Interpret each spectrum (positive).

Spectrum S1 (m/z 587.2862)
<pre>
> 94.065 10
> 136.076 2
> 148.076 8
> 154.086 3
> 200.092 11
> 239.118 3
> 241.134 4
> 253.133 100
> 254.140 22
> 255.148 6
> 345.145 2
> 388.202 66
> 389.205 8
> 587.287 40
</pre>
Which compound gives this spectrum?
C33H39N4O6+; most likely C33H38N4O6 as [M+H]+. No structure assigned. Likely class: Tetrapyrroles and derivatives. (p = 0.84). Retention 2.5 min.
Peaks: 587.287 C33H39N4O6+ (precursor) | 388.202 C24H26N3O2+ | 255.148 C16H19N2O+ | 254.140 C13H20NO4+ | 253.133 C16H17N2O+ | 241.134 C15H17N2O+ | 200.092 C9H14NO4+ | 148.076 C9H10NO+ | 94.065 C6H8N+

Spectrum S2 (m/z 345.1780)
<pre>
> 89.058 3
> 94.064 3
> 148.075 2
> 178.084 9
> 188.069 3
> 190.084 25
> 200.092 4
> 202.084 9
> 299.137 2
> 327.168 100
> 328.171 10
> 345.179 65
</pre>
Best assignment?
Losses from the precursor: H2O to 327.168. Formula candidates: C17H26N2NaO4+, score 0.19. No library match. Retention 2.4 min.

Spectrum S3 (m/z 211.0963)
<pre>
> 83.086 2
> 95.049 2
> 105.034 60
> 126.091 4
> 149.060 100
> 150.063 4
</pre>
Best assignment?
Tentatively 2-(2-Hydroxyethoxy)ethyl benzoate, O=C(OCCOCCO)c1ccccc1 (C11H14O4, [M+H]+). Likely class: Benzene and substituted derivatives. (p = 0.68). Retention 2.5 min.
Candidates for C11H14O4 [M+H]+, with the chance of each: 2-(2-Hydroxyethoxy)ethyl benzoate, O=C(OCCOCCO)c1ccccc1, p=68% | none of these, p=32%
Peaks: 149.060 C9H9O2+ (C2H6O2 lost) | 105.034 C7H5O+

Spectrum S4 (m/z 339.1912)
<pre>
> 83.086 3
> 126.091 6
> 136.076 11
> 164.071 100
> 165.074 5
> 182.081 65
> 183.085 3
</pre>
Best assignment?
Best ion formula, uncertain: C20H28NaO3+. This ion alone may not settle the call. Much of the strong signal is not assigned to this ion. Retention 2.4 min.

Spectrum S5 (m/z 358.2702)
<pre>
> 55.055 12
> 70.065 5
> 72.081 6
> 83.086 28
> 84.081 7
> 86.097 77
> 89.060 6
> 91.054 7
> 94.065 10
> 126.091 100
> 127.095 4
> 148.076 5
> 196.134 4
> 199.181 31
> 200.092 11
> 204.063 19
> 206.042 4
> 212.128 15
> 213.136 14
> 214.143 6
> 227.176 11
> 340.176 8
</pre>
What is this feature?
Tentatively Leu-Leu-Ile, CCC(C)C(NC(=O)C(CC(C)C)NC(=O)C(N)CC(C)C)C(=O)O or a related isomer (C18H35N3O4, [M+H]+). (p = 0.50). Retention 2.3 min.
Peaks: 227.176 C12H23N2O2+ | 214.143 C11H20NO3+ | 212.128 C11H18NO3+ | 200.092 C9H14NO4+ | 199.181 C11H23N2O+ | 196.134 C11H18NO2+ | 148.076 C9H10NO+ | 126.091 C7H12NO+ | 94.065 C6H8N+ | 91.054 C7H7+ | 86.097 C5H12N+ | 84.081 C5H10N+ | 83.086 C6H11+ | 72.081 C4H10N+ | 70.065 C4H8N+ | 55.055 C4H7+

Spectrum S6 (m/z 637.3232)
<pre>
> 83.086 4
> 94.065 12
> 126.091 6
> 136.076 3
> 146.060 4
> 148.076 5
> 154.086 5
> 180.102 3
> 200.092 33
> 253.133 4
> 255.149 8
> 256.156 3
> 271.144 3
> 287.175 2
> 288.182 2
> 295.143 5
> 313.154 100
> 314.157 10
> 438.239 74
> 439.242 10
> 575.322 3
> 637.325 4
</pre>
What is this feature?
Small ions: 154.086 C8H12NO2+, 126.091 C7H12NO+, 94.065 C6H8N+. Formula candidates: C34H45N4O8+, score 0.12. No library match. Retention 2.3 min.

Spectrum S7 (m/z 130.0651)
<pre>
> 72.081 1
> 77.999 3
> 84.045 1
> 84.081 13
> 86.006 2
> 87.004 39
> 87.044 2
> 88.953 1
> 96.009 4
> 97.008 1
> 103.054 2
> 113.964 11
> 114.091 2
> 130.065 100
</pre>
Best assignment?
Best ion formula, uncertain: C9H8N+. This scan alone may not settle the call. Retention 2.3 min.

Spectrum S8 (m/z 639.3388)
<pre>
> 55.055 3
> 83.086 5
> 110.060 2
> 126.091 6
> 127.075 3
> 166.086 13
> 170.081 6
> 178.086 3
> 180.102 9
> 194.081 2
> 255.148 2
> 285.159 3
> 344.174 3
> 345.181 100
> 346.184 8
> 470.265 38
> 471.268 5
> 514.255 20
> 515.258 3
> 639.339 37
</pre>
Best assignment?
C34H47N4O8+; most likely C34H46N4O8 as [M+H]+. No structure assigned. Likely class: Tetrapyrroles and derivatives. (p = 0.89). Retention 2.5 min.
Peaks: 639.339 C34H47N4O8+ (precursor) | 514.255 C27H36N3O7+ | 470.265 C26H36N3O5+ | 345.181 C19H25N2O4+ | 180.102 C10H14NO2+ | 170.081 C8H12NO3+ | 166.086 C9H12NO2+ | 126.091 C7H12NO+ | 83.086 C6H11+

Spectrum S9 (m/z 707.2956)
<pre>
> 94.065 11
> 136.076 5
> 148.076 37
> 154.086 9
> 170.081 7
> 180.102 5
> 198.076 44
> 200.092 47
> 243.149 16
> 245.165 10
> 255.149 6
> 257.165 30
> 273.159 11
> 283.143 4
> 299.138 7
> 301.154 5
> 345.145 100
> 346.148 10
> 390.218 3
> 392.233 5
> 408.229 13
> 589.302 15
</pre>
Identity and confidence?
Small ions: 170.081 C8H12NO3+, 154.086 C8H12NO2+, 94.065 C6H8N+. Formula: undetermined. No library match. Retention 2.3 min.

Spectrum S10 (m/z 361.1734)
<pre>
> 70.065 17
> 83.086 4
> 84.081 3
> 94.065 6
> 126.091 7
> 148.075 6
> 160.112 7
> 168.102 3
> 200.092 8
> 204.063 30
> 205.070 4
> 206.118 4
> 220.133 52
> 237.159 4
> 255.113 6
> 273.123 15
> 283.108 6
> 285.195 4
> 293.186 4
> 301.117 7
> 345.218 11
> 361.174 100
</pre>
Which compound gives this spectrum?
Small ions: 160.112 C11H14N+, 126.091 C7H12NO+, 94.065 C6H8N+, 84.081 C5H10N+, 83.086 C6H11+, 70.065 C4H8N+. Formula: undetermined. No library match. Retention 2.4 min.

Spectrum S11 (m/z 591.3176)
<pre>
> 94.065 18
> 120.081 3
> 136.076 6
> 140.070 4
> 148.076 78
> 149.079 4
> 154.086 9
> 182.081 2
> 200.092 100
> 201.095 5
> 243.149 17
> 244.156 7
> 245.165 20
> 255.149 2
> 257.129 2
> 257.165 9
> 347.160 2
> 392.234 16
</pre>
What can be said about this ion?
C33H43N4O6+; most likely C33H42N4O6 as [M+H]+. No structure assigned. Likely class: Tetrapyrroles and derivatives. (p = 0.71). Retention 2.5 min.
Peaks: 392.234 C24H30N3O2+ | 257.165 C16H21N2O+ | 245.165 C15H21N2O+ | 243.149 C15H19N2O+ | 200.092 C9H14NO4+ | 154.086 C8H12NO2+ | 148.076 C9H10NO+ | 140.070 C7H10NO2+ | 136.076 C8H10NO+ | 94.065 C6H8N+

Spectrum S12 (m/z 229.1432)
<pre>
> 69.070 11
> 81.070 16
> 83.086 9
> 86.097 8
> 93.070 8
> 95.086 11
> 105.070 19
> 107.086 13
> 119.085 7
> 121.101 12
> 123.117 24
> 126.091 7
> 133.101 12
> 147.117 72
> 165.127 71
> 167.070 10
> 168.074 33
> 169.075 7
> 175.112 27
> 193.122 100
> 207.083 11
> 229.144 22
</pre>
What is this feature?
Likely the lipid FA 12:2;O2 (C12H20O4, [M+H]+). (p = 0.73). Retention 2.4 min.
Peaks: 229.144 C12H21O4+ (precursor) | 193.122 C12H17O2+ (2 H2O lost) | 175.112 C12H15O+ (3 H2O lost) | 167.070 C9H11O3+ (C3H10O lost) | 165.127 C11H17O+ (CH2O2 + H2O lost) | 147.117 C11H15+ (CH6O4 lost) | 133.101 C10H13+ (C2H8O4 lost) | 123.117 C9H15+ | 121.101 C9H13+ | 119.085 C9H11+ | 107.086 C8H11+ | 105.070 C8H9+ | 95.086 C7H11+ | 93.070 C7H9+ | 83.086 C6H11+ | 81.070 C6H9+ | 69.070 C5H9+

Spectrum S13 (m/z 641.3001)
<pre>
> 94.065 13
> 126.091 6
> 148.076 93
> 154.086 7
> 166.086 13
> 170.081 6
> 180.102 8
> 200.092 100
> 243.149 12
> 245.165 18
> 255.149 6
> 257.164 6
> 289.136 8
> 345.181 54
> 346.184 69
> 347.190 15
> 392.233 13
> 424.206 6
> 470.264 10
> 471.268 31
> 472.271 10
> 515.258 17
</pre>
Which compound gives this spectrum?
Small ions: 170.081 C8H12NO3+, 154.086 C8H12NO2+, 126.091 C7H12NO+, 94.065 C6H8N+. Formula: undetermined. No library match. Retention 2.5 min.

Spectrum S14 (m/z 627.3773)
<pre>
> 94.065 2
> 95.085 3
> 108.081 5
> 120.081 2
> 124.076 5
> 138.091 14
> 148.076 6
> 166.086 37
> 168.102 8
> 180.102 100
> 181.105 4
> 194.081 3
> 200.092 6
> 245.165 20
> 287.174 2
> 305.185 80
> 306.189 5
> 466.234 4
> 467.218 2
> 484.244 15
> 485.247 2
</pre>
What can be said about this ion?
Small ions: 138.091 C8H12NO+, 108.081 C7H10N+. Formula: undetermined. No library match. Retention 2.4 min.

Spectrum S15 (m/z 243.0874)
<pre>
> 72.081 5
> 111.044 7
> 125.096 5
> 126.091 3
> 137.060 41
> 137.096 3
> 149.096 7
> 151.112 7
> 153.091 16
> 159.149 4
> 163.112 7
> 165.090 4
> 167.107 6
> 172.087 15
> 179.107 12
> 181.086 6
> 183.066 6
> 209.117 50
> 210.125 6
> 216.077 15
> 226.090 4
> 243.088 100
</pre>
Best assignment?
Best ion formula, uncertain: C12H11N4O2+. Retention 2.3 min.

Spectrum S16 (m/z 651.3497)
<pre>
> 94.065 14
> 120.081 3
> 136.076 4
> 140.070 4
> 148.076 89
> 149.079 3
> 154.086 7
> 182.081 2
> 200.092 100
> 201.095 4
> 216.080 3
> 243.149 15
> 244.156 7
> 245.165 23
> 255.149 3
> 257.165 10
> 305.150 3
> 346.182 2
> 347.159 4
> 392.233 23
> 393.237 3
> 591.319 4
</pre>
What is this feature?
C34H47N6O7+; most likely C34H46N6O7 as [M+H]+. No structure assigned. This scan alone may not settle the call. (p = 0.74). Retention 2.4 min.
Peaks: 392.233 C24H30N3O2+ | 257.165 C16H21N2O+ | 245.165 C15H21N2O+ | 244.156 C13H18N5+ | 243.149 C15H19N2O+ | 200.092 C9H14NO4+ | 154.086 C8H12NO2+ | 148.076 C9H10NO+ | 136.076 C8H10NO+ | 94.065 C6H8N+

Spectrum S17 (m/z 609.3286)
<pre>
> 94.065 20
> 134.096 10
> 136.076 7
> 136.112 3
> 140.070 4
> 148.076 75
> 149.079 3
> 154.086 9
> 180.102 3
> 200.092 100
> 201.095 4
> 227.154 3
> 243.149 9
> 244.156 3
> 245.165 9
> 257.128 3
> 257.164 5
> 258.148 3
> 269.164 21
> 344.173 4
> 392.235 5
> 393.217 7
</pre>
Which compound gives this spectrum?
Best ion formula, uncertain: C33H45N4O7+. This ion alone may not settle the call. (p = 0.82). Retention 2.4 min.
Peaks: 393.217 C24H29N2O3+ | 269.164 C17H21N2O+ | 257.164 C16H21N2O+ | 245.165 C15H21N2O+ | 243.149 C15H19N2O+ | 200.092 C9H14NO4+ | 154.086 C8H12NO2+ | 148.076 C9H10NO+ | 136.076 C8H10NO+ | 134.096 C9H12N+ | 94.065 C6H8N+

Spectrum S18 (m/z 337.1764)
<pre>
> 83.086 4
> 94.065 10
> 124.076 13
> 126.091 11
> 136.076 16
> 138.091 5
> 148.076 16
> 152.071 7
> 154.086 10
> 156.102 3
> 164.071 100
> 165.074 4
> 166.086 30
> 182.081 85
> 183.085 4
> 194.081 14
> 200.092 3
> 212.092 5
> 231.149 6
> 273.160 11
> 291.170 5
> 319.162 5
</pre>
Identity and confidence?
C17H25N2O5+; most likely C17H24N2O5 as [M+H]+. No structure assigned. (p = 0.81). Retention 2.3 min.
Peaks: 291.170 C16H23N2O3+ (CH2O2 lost) | 273.160 C16H21N2O2+ (CH2O2 + H2O lost) | 231.149 C14H19N2O+ | 212.092 C10H14NO4+ | 194.081 C10H12NO3+ | 182.081 C9H12NO3+ | 166.086 C9H12NO2+ | 164.071 C9H10NO2+ | 154.086 C8H12NO2+ | 152.071 C8H10NO2+ | 148.076 C9H10NO+ | 138.091 C8H12NO+ | 136.076 C8H10NO+ | 126.091 C7H12NO+ | 124.076 C7H10NO+ | 94.065 C6H8N+ | 83.086 C6H11+

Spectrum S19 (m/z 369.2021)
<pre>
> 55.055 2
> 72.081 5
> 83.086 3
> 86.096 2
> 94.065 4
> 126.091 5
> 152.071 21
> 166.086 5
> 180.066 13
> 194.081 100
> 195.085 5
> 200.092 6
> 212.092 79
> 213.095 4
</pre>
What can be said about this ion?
Formula candidates: C18H29N2O6+, score 0.61. The first would be C18H28N2O6 as [M+H]+. If C18H29N2O6+: peaks explained: 212.092 C10H14NO4+, 200.092 C9H14NO4+, 194.081 C10H12NO3+, 180.066 C9H10NO3+, 166.086 C9H12NO2+, 152.071 C8H10NO2+, 126.091 C7H12NO+, 94.065 C6H8N+, 72.081 C4H10N+. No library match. Retention 2.5 min.

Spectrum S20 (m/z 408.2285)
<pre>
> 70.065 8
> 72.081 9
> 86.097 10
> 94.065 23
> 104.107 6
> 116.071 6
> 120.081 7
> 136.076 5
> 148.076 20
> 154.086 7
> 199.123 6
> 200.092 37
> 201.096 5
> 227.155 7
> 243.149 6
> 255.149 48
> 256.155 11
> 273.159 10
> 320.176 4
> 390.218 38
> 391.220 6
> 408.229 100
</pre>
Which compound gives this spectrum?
C24H30N3O3+; most likely C24H29N3O3 as [M+H]+. No structure assigned. (p = 0.75). Retention 2.2 min.
Peaks: 408.229 C24H30N3O3+ (precursor) | 390.218 C24H28N3O2+ (H2O lost) | 320.176 C20H22N3O+ (C4H8O2 lost) | 273.159 C16H21N2O2+ | 255.149 C16H19N2O+ | 243.149 C15H19N2O+ | 227.155 C15H19N2+ | 199.123 C13H15N2+ | 154.086 C8H12NO2+ | 148.076 C9H10NO+ | 136.076 C8H10NO+ | 120.081 C8H10N+ | 116.071 C5H10NO2+ | 104.107 C5H14NO+ | 94.065 C6H8N+ | 86.097 C5H12N+ | 72.081 C4H10N+ | 70.065 C4H8N+

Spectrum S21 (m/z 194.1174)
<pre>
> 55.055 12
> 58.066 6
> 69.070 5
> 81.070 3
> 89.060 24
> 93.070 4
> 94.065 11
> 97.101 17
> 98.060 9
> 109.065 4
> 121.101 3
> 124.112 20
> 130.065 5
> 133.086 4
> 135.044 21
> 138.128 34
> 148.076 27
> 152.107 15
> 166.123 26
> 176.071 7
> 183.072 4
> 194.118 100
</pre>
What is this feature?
C11H16NO2+; most likely C11H15NO2 as [M+H]+. No structure assigned. This scan alone may not settle the call. (p = 0.76). Retention 2.2 min.
Candidates for C11H15NO2 [M+H]+, with the chance of each: Butyl 4-aminobenzoate, CCCCOC(=O)c1ccc(N)cc1, p=11% | none of these, p=89%
Peaks: 194.118 C11H16NO2+ (precursor) | 166.123 C10H16NO+ (CO lost) | 152.107 C9H14NO+ (C2H2O lost) | 148.076 C9H10NO+ (C2H6O lost) | 138.128 C9H16N+ (C2O2 lost) | 135.044 C8H7O2+ (C3H9N lost) | 130.065 C9H8N+ (C2H8O2 lost) | 124.112 C8H14N+ (C3H2O2 lost) | 121.101 C9H13+ (C2H3NO2 lost) | 109.065 C7H9O+ (C4H7NO lost) | 98.060 C5H8NO+ (C6H8O lost) | 97.101 C7H13+ (C4H3NO2 lost) | 94.065 C6H8N+ | 93.070 C7H9+ | 81.070 C6H9+ | 69.070 C5H9+ | 58.066 C3H8N+ | 55.055 C4H7+

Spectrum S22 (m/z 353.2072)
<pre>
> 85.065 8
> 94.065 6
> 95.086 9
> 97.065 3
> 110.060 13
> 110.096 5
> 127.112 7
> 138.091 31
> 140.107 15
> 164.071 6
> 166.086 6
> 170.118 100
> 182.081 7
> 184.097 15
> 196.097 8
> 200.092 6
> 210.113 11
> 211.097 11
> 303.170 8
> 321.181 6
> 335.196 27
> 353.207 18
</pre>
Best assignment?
C18H29N2O5+; most likely C18H28N2O5 as [M+H]+. No structure assigned. This scan alone may not settle the call. (p = 0.71). Retention 2.4 min.
Peaks: 353.207 C18H29N2O5+ (precursor) | 335.196 C18H27N2O4+ (H2O lost) | 321.181 C17H25N2O4+ (CH4O lost) | 303.170 C17H23N2O3+ (CH6O2 lost) | 211.097 C11H15O4+ | 210.113 C11H16NO3+ | 200.092 C9H14NO4+ | 196.097 C10H14NO3+ | 184.097 C9H14NO3+ | 182.081 C9H12NO3+ | 170.118 C9H16NO2+ | 166.086 C9H12NO2+ | 164.071 C9H10NO2+ | 140.107 C8H14NO+ | 138.091 C8H12NO+ | 127.112 C8H15O+ | 110.096 C7H12N+ | 110.060 C6H8NO+ | 95.086 C7H11+ | 94.065 C6H8N+ | 85.065 C5H9O+

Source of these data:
Source given for the study: environmental samples
MS platform: Q Exactive
Preparation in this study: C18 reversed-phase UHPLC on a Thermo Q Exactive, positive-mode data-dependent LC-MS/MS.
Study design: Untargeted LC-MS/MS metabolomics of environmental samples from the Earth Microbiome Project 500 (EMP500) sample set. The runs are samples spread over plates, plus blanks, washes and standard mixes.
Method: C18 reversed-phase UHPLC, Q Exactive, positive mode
Study: EMP 500 Metabolomics
